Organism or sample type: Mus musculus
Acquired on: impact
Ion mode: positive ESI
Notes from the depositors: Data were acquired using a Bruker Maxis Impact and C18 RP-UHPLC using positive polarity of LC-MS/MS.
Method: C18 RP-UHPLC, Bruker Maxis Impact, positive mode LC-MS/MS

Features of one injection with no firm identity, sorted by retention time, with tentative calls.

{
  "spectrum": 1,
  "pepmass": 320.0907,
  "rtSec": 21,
  "peakList": [[176.0367, 100, "C6H10NO3S+"], [162.0213, 20, "C5H8NO3S+"], [142.0487, 34, "C6H8NO3+"], [132.1013, 25, "C6H14NO2+"], [130.0488, 82, "C5H8NO3+"], [114.0541, 67, "C5H8NO2+"], [90.0371, 24, "C3H8NS+"], [88.0211, 15, "C3H6NS+"], [86.0956, 20, "C5H12N+"], [84.0437, 30, "C4H6NO+"]]
}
Ion formula probably C11H18N3O6S+. Likely class: Carboxylic acids and derivatives. Confidence 0.75.
Candidates for C11H17N3O6S [M+H]+, with the chance of each: NC(CSCN1C(=O)CCC1C(=O)O)C(=O)NCC(=O)O (0.15); other (0.85)

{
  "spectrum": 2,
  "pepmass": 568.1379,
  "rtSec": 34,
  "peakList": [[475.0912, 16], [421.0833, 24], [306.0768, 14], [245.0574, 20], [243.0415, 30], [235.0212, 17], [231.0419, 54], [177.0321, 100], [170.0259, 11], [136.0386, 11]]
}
Formula candidates: C27H26N3O9S+ (100% of fragment height).

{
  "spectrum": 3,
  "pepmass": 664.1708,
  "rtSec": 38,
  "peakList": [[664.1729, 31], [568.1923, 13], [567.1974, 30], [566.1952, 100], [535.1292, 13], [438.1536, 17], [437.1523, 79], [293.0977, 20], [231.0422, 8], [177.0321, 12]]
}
Precursor loses H3PO4 to 566.1952, C5H7NO3 to 535.1292.

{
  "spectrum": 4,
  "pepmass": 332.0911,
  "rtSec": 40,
  "peakList": [[292.0909, 16], [261.1274, 29], [203.0492, 21, "C7H11N2O3S+"], [191.0493, 21, "C6H11N2O3S+"], [142.0487, 45, "C6H8NO3+"], [137.0596, 16, "C8H9O2+"], [130.0485, 23, "C5H8NO3+"], [114.0543, 100, "C5H8NO2+"], [88.0208, 56, "C3H6NS+"], [84.0439, 42, "C4H6NO+"]]
}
Likely formula C12H17N3O6S ([M+H]+, ion C12H18N3O6S+). A better scan would help confirm this. Confidence 0.75.

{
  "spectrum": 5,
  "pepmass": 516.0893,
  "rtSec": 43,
  "peakList": [[502.0695, 5, "C13H22N5O12P2+ loss of CH2"], [447.0364, 10], [429.0248, 7], [415.0577, 7], [373.0326, 4], [362.0354, 4], [137.0658, 6], [136.0605, 100], [119.0348, 4], [97.0272, 4, "C5H5O2+"]]
}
[M+H]+ of C14H23N5O12P2; best candidate, uncertain: CC(O)C(O)COP(=O)(O)OP(=O)(O)OCC1OC(n2cnc3c(N)ncnc32)C(O)C1O. Confidence 0.50.
Candidates for C14H23N5O12P2 [M+H]+, with the chance of each: CC(O)C(O)COP(=O)(O)OP(=O)(O)OCC1OC(n2cnc3c(N)ncnc32)C(O)C1O (0.50); other (0.50)

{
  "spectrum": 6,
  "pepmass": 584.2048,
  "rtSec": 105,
  "peakList": [[566.1954, 15, "C21H36N5O9S2+ loss of H2O"], [454.1407, 27], [437.1505, 14], [379.1134, 15], [326.1034, 18], [325.0992, 100], [231.0425, 33], [177.0317, 22], [149.0734, 23, "C5H13N2OS+"], [147.0568, 43]]
}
Ion formula probably C21H38N5O10S2+. Confidence 0.52.

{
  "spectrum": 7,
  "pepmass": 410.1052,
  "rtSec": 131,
  "peakList": [[259.0754, 4], [191.0479, 17], [174.0209, 5, "C6H8NO3S+"], [172.0591, 11, "C7H10NO4+"], [131.0530, 5], [130.0488, 100, "C5H8NO3+"], [88.0209, 13, "C3H6NS+"], [84.0441, 6, "C4H6NO+"]]
}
Ion formula probably C14H24N3O7S2+. Likely class: Carboxylic acids and derivatives. Confidence 0.77.
Candidates for C14H23N3O7S2 [M+H]+, with the chance of each: CSCSCC(NC(=O)CCC(NC(C)=O)C(=O)O)C(=O)NCC(=O)O (in silico) (0.12); other (0.88)

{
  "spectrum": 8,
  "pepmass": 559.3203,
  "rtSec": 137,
  "peakList": [[559.3204, 100, "precursor"], [541.3094, 5, "C23H41N8O7+ loss of H2O"], [472.2911, 5], [454.2819, 5, "C18H40N5O8+"], [358.2101, 6, "C20H28N3O3+"], [341.1924, 19], [211.1191, 29, "C9H15N4O2+"], [186.1234, 5, "C8H16N3O2+"], [185.0897, 11], [115.0863, 5, "C5H11N2O+"]]
}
Likely formula C23H42N8O8 ([M+H]+, ion C23H43N8O8+). Confidence 0.74.

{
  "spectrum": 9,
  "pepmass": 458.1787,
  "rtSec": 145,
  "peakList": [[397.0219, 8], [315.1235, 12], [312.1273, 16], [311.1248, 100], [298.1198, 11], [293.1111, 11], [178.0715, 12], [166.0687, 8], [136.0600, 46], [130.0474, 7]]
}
[M+H]+ of C20H23N7O6; best candidate, uncertain: 5,10-Methylenetetrahydrofolate, Nc1nc2c(c(=O)[nH]1)N1CN(c3ccc(C(=O)NC(CCC(=O)O)C(=O)O)cc3)CC1CN2. Confidence 0.58.
Candidates for C20H23N7O6 [M+H]+, with the chance of each: 5,10-Methylenetetrahydrofolate, Nc1nc2c(c(=O)[nH]1)N1CN(c3ccc(C(=O)NC(CCC(=O)O)C(=O)O)cc3)CC1CN2 (0.58); CN(CC1CN=c2nc(N)[nH]c(=O)c2=N1)c1ccc(C(=O)NC(CCC(=O)O)C(=O)O)cc1 (0.07); other (0.35)

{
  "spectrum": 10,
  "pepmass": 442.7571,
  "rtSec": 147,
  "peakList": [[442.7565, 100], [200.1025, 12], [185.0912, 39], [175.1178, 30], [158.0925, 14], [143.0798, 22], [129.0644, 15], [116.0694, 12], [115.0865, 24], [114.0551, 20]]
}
Fragments with one fitting formula: 116.0694 C5H10NO2+, 115.0865 C5H11N2O+, 114.0551 C5H8NO2+.

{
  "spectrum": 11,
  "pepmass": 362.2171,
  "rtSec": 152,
  "peakList": [[362.2166, 100, "precursor"], [239.1272, 71], [183.1014, 13, "C10H15O3+"], [165.0903, 68, "C10H13O2+"], [144.1011, 18, "C7H14NO2+"], [139.0744, 19, "C8H11O2+"], [137.0952, 61, "C9H13O+"], [109.1000, 19, "C8H13+"], [95.0847, 41, "C7H11+"], [85.0276, 35, "C4H5O2+"]]
}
Composition C17H32NO7+; not identified further. Confidence 0.99.

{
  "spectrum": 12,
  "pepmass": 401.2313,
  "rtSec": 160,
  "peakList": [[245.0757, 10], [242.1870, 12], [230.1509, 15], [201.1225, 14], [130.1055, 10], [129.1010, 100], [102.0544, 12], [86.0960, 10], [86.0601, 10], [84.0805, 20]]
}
Fragments with one fitting formula: 102.0544 C4H8NO2+, 86.0960 C5H12N+, 86.0601 C4H8NO+, 84.0805 C5H10N+.

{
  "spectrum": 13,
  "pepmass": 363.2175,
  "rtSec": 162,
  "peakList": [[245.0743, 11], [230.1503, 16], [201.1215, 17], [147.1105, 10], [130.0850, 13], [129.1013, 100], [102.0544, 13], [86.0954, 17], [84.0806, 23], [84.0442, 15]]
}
Fragments with one fitting formula: 102.0544 C4H8NO2+, 86.0954 C5H12N+, 84.0806 C5H10N+, 84.0442 C4H6NO+.

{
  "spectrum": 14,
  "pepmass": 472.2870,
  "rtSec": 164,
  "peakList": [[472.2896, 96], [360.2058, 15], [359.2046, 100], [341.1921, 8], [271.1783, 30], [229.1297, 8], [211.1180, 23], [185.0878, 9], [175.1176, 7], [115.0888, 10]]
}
Unassigned.

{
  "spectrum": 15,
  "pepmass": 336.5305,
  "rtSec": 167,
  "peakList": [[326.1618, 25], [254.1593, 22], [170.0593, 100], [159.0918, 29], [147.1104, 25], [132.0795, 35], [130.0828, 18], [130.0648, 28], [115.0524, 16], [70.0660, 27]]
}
Fragments with one fitting formula: 130.0648 C9H8N+, 70.0660 C4H8N+.

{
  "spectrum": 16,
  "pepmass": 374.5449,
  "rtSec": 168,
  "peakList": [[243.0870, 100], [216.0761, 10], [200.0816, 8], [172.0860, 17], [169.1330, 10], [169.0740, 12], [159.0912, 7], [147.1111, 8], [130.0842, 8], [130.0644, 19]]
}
Fragments with one fitting formula: 147.1111 C6H15N2O2+, 130.0644 C9H8N+.

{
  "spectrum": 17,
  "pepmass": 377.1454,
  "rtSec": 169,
  "peakList": [[377.1449, 30, "precursor"], [244.0899, 12], [243.0870, 100], [172.0857, 17, "C10H10N3+"], [170.0600, 13, "C11H8NO+"], [169.1337, 14, "C9H17N2O+"], [169.0741, 13, "C11H9N2+"], [147.1116, 11, "C6H15N2O2+"], [130.0834, 11], [130.0643, 31, "C9H8N+"]]
}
Likely Riboflavin, Cc1cc2nc3c(=O)[nH]c(=O)nc-3n(CC(O)C(O)C(O)CO)c2cc1C (C17H20N4O6, [M+H]+). Confidence 0.78.
Candidates for C17H20N4O6 [M+H]+, with the chance of each: Riboflavin, Cc1cc2nc3c(=O)[nH]c(=O)nc-3n(CC(O)C(O)C(O)CO)c2cc1C (0.78); Cc1cc2nc(-c3nnco3)c(=O)n(CC(O)C(O)C(O)CO)c2cc1C (0.06); Cc1cc2nc3[nH]c(=O)n(CC(O)C(O)C(O)CO)c(=O)c3nc2cc1C (0.04); Cc1cccc2c1nc1c(=O)n(C)c(=O)nc-1n2CC(O)C(O)C(O)CO (0.03); other (0.09)

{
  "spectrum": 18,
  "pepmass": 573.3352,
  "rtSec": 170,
  "peakList": [[573.3362, 100, "precursor"], [372.2233, 5], [341.1923, 12], [324.1658, 5], [233.1486, 3], [225.1700, 4, "C11H21N4O+"], [211.1184, 29], [185.0915, 8, "C8H13N2O3+"], [115.0857, 5, "C5H11N2O+"], [112.0862, 3, "C5H10N3+"]]
}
Likely formula C24H44N8O8 ([M+H]+, ion C24H45N8O8+). Confidence 0.74.

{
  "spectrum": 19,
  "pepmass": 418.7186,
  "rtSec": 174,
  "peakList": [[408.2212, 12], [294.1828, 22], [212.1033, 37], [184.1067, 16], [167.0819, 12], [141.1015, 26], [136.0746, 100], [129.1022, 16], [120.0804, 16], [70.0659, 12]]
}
Fragments with one fitting formula: 120.0804 C8H10N+, 70.0659 C4H8N+.

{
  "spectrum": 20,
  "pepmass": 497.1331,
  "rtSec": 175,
  "peakList": [[275.0699, 50], [247.0739, 40], [229.0640, 13], [189.0320, 17], [179.0477, 24], [172.0603, 38, "C7H10NO4+"], [170.0261, 11, "C7H8NO2S+"], [162.0215, 13, "C5H8NO3S+"], [148.0385, 72, "C8H6NO2+"], [130.0490, 100, "C5H8NO3+"]]
}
Likely formula C20H24N4O9S ([M+H]+, ion C20H25N4O9S+). Likely class: Carboxylic acids and derivatives. Confidence 0.81.
Candidates for C20H24N4O9S [M+H]+, with the chance of each: CC(=O)NC(CCC(=O)NC(CSC(=O)c1ccccc1NC=O)C(=O)NCC(=O)O)C(=O)O (in silico) (0.10); other (0.90)

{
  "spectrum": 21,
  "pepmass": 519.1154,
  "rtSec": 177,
  "peakList": [[476.1299, 40], [475.1275, 100, "C19H24N4NaO7S+ loss of CO2"], [387.1077, 21], [338.0976, 29], [315.0630, 14], [304.0717, 64], [297.0515, 13], [201.0644, 12], [194.0405, 15], [130.0484, 18, "C5H8NO3+"]]
}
Likely formula C20H24N4O9S ([M+Na]+, ion C20H24N4NaO9S+). Likely class: Carboxylic acids and derivatives. Another ion of the same compound would help confirm this. Confidence 0.73.

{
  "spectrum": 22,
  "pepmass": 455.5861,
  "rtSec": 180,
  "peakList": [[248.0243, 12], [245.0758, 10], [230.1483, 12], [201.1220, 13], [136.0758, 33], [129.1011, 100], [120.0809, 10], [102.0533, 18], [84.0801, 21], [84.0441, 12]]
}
Fragments with one fitting formula: 120.0809 C8H10N+, 102.0533 C4H8NO2+, 84.0801 C5H10N+, 84.0441 C4H6NO+.

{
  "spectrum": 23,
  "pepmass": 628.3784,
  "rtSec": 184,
  "peakList": [[626.3879, 72], [495.2937, 14], [396.2206, 15], [328.2227, 57], [299.1706, 23], [281.1603, 17], [197.1280, 43, "C10H17N2O2+"], [186.1234, 100, "C8H16N3O2+"], [169.1330, 33, "C9H17N2O+"], [129.1016, 91, "C6H13N2O+"]]
}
Likely formula C27H49N9O8 ([M+H]+, ion C27H50N9O8+). A better scan would help confirm this. Confidence 0.75.

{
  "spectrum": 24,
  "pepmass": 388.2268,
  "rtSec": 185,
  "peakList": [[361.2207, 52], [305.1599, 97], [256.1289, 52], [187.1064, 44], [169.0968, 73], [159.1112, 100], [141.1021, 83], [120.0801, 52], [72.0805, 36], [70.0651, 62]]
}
Fragments with one fitting formula: 120.0801 C8H10N+, 72.0805 C4H10N+, 70.0651 C4H8N+.

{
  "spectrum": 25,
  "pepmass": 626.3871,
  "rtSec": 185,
  "peakList": [[626.3868, 28, "precursor"], [624.0332, 24], [623.0305, 100], [541.0106, 11], [328.2224, 24], [299.1701, 12], [197.1281, 20, "C10H17N2O2+"], [186.1229, 59, "C8H16N3O2+"], [169.1325, 22, "C9H17N2O+"], [129.1012, 50, "C6H13N2O+"]]
}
Likely formula C29H51N7O8 ([M+H]+, ion C29H52N7O8+). Confidence 0.90.

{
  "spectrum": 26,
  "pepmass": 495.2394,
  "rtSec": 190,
  "peakList": [[495.2389, 100, "precursor"], [305.1590, 24, "C15H21N4O3+"], [190.0966, 11, "C10H12N3O+"], [175.1187, 20, "C6H15N4O2+"], [158.0897, 12], [146.0632, 13, "C6H12NOS+"], [136.0737, 8], [129.1020, 15, "C6H13N2O+"], [121.0805, 7], [120.0801, 53, "C8H10N+"]]
}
Likely formula C22H34N6O5S ([M+H]+, ion C22H35N6O5S+). Confidence 0.78.
Candidates for C22H34N6O5S [M+H]+, with the chance of each: CSCCC(NC(C)=O)C(=O)NC(Cc1ccccc1)C(=O)NC(CCCNC(=N)N)C(=O)O (in silico) (0.12); other (0.88)

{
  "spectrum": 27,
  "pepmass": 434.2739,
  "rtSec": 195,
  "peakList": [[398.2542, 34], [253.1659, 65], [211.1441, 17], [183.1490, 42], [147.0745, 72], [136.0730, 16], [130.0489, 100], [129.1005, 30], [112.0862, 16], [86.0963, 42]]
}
Fragments with one fitting formula: 147.0745 C5H11N2O3+, 86.0963 C5H12N+.

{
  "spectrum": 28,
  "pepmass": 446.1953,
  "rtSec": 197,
  "peakList": [[335.1790, 17], [334.1771, 73], [245.1286, 32], [237.1225, 60, "C12H17N2O3+"], [217.1340, 100], [211.1437, 17, "C11H19N2O2+"], [183.1486, 16, "C10H19N2O+"], [139.1110, 12, "C9H15O+"], [120.0797, 63, "C8H10N+"], [86.0960, 13, "C5H12N+"]]
}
[M+H-H2O]+ of C19H33N3O8S; a weak lead is 4-hydroxynonenal glutathione, CCCCCC(O)C(CC=O)SCC(NC(=O)CCC(N)C(=O)O)C(=O)NCC(=O)O or something close to it. Another ion of the same compound would help confirm this. Confidence 0.54.

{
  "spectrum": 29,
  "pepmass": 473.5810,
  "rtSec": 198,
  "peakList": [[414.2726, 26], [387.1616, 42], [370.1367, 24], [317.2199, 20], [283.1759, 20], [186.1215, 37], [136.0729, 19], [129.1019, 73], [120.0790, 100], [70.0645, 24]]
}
Fragments with one fitting formula: 70.0645 C4H8N+.

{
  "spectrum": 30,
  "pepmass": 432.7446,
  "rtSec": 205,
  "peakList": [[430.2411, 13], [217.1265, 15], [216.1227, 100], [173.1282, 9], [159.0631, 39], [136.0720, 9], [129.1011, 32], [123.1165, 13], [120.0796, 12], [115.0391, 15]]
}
Fragments with one fitting formula: 123.1165 C9H15+.

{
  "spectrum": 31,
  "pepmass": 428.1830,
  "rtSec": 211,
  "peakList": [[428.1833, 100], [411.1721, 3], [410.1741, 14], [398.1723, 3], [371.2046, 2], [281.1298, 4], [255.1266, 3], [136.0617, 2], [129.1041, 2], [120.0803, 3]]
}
Precursor loses CH2O to 398.1723. Fragments with one fitting formula: 120.0803 C8H10N+. Formula candidates: C19H30N3O6S+ (77% of fragment height).

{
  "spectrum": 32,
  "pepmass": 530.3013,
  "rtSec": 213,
  "peakList": [[305.1613, 27], [285.1548, 80, "C12H21N4O4+"], [256.1281, 34, "C11H18N3O4+"], [186.1220, 34, "C8H16N3O2+"], [171.1119, 79, "C8H15N2O2+"], [169.0968, 48, "C8H13N2O2+"], [143.1172, 100, "C7H15N2O+"], [141.1011, 23, "C7H13N2O+"], [129.1019, 27, "C6H13N2O+"], [86.0959, 40, "C5H12N+"]]
}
Ion formula probably C27H40N5O6+. A better scan would help confirm this. Confidence 0.57.
Candidates for C27H39N5O6 [M+H]+, with the chance of each: CCC(C)C(NC(=O)C1CCCN1C(=O)C(Cc1ccccc1)NC(=O)C1CCCN1C(=O)CN)C(=O)O (0.13); CC(C)CC(NC(=O)C1CCCN1C(=O)C(Cc1ccccc1)NC(=O)C1CCCN1C(=O)CN)C(=O)O (0.05); other (0.82)

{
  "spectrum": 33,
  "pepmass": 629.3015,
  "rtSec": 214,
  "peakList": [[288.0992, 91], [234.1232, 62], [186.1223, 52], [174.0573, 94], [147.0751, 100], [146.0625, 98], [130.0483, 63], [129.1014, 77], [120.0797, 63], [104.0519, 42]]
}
Fragments with one fitting formula: 147.0751 C5H11N2O3+.

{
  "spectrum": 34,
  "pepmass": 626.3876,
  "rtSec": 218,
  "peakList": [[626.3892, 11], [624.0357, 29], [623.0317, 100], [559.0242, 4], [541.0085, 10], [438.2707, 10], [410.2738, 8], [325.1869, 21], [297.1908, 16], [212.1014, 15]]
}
Ion formula probably C29H52N7O8+. Some main peaks are unassigned, so the spectrum may be mixed.
